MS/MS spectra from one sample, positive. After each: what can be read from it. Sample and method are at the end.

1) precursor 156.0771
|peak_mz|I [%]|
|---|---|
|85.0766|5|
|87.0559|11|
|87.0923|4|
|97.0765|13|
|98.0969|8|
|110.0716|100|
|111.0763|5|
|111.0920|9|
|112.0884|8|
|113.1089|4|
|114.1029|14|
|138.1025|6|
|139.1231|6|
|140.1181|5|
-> Tentatively histidine, NC(Cc1c[nH]cn1)C(=O)O (C6H9N3O2, [M+H]+). Estimated probability 0.54. Elutes at 6.4 min.
Chance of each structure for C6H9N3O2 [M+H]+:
histidine, NC(Cc1c[nH]cn1)C(=O)O 54%
something else 46%
Annotated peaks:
110.0716 C5H8N3+ loss of CH2O2
97.0765 C5H9N2+ loss of CHNO2
87.0559 C3H7N2O+ loss of C3H3NO
85.0766 C4H9N2+ loss of C2HNO2

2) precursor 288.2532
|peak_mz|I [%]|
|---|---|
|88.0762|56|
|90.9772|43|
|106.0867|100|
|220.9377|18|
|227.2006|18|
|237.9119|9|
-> Likely Lauryl diethanolamide, CCCCCCCCCCCC(=O)N(CCO)CCO or a close isomer (C16H33NO3, [M+H]+). Class: Fatty Acyls. Estimated probability 0.87. Elutes at 1.3 min.
Chance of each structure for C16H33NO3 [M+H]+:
Lauryl diethanolamide, CCCCCCCCCCCC(=O)N(CCO)CCO 45%
something else 55%
Annotated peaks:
227.2006 C14H27O2+ loss of C2H7NO
106.0867 C4H12NO2+ loss of C12H22O
88.0762 C4H10NO+

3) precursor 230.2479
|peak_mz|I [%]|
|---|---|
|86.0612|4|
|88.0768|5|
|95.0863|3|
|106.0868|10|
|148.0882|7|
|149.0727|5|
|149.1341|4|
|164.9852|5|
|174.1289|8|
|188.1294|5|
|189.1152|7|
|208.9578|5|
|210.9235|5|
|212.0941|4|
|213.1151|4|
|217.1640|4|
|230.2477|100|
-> Best ion formula, uncertain: C14H32NO+. Elutes at 3.8 min.

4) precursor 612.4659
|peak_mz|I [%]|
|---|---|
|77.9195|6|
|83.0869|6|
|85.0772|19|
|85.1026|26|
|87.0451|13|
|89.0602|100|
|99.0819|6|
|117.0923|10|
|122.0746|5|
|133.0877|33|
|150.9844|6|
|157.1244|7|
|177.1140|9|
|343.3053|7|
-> Fragments with one fitting formula: 89.0602 C4H9O2+, 87.0451 C4H7O2+. Elutes at 5.9 min.

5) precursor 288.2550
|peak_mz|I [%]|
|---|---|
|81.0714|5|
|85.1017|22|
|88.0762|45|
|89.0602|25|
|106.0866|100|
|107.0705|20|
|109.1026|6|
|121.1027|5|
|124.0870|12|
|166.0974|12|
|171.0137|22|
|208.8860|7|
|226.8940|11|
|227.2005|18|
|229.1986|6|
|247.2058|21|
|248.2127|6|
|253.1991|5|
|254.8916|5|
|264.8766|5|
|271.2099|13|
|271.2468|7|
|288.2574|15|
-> Fragments with one fitting formula: 107.0705 C4H11O3+, 106.0866 C4H12NO2+, 89.0602 C4H9O2+, 88.0762 C4H10NO+, 85.1017 C6H13+. Elutes at 5.6 min.

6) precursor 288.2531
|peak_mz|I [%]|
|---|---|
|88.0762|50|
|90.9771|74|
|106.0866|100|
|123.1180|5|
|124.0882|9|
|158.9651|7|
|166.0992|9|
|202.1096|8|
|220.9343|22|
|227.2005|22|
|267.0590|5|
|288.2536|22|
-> Best ion formula, uncertain: C16H34NO3+. The call may need more than this one scan. Estimated probability 0.62. Elutes at 2.7 min.
Annotated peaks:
288.2536 precursor
227.2005 C14H27O2+ loss of C2H7NO
123.1180 C9H15+ loss of C7H19NO3
106.0866 C4H12NO2+ loss of C12H22O
88.0762 C4H10NO+

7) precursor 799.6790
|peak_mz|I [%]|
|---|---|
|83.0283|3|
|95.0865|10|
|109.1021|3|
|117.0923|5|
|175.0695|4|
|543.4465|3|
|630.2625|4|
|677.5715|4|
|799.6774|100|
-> Best ion formula, uncertain: C49H92NaO6+. Elutes at 7.7 min.
Annotated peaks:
799.6774 precursor
117.0923 C6H13O2+
109.1021 C8H13+
95.0865 C7H11+

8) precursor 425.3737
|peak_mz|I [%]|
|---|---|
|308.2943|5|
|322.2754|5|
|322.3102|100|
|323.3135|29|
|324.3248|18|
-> [M+H]+ of C25H48N2O3; a weak lead is CCCCCCCCC=CCCCCCCCC(=O)NCCC[N+](C)(C)CC(=O)[O-] or something close to it. Estimated probability 0.69. Elutes at 5.3 min.
Chance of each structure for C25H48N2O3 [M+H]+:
CCCCCCCCC=CCCCCCCCC(=O)NCCC[N+](C)(C)CC(=O)[O-] 69%
something else 31%
Annotated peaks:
322.3102 C21H40NO+ loss of C4H9NO2
322.2754 C20H36NO2+ loss of C5H13NO

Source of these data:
Source: Homo sapiens
Instrument: Q Exactive
Preparation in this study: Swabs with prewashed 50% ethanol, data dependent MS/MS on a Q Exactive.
Extract: 50% ethanol swab
Material: skin or object surface swab
Title: MS Group 4 Person 4.1 through 4.4
